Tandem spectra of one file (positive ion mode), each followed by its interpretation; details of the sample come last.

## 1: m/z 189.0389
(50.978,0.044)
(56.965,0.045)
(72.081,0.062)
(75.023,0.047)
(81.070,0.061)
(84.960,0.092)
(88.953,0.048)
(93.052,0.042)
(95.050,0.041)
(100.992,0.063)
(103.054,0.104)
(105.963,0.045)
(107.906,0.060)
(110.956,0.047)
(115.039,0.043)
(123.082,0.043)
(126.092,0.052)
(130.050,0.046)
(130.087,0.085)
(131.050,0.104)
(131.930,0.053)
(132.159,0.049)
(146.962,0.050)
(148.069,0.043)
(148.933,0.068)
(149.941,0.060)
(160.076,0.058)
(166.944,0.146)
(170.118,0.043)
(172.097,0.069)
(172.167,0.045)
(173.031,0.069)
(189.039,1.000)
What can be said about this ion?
Tentative composition C6H6N4NaO2+. Another ion of the same compound would help confirm this. Eluted at 30 s.

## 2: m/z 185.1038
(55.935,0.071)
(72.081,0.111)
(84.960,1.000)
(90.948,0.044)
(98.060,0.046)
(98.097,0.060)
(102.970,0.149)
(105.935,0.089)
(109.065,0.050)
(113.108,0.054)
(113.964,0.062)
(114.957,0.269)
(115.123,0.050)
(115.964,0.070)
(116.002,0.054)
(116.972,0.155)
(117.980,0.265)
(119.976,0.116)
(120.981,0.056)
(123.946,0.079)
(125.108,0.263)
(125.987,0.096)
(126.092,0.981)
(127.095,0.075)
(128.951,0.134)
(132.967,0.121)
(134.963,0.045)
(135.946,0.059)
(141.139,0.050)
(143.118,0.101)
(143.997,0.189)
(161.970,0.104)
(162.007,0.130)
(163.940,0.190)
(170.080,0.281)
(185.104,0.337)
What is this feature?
Tentative composition C7H13N4O2+. May be an in-source fragment. Some main peaks are unassigned, so the spectrum may be mixed. Eluted at 41 s.

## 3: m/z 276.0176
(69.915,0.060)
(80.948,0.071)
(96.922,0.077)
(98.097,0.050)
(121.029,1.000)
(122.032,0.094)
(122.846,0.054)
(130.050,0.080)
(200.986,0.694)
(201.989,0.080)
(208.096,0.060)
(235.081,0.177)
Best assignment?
Neutral losses: C2H5NO2 to 200.986. By mass alone: 130.050 C5H8NO3+. Ranked ion formulas (unconfirmed): C9H10NO7S+, score 0.72. The first would be C9H9NO7S as [M+H]+. Eluted at 42 s.

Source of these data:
Organism or sample type: Homo sapiens
MS platform: Q Exactive
Sample metadata: material: serum
Project: U19 T1000 Serum Untargeted Metabolomics
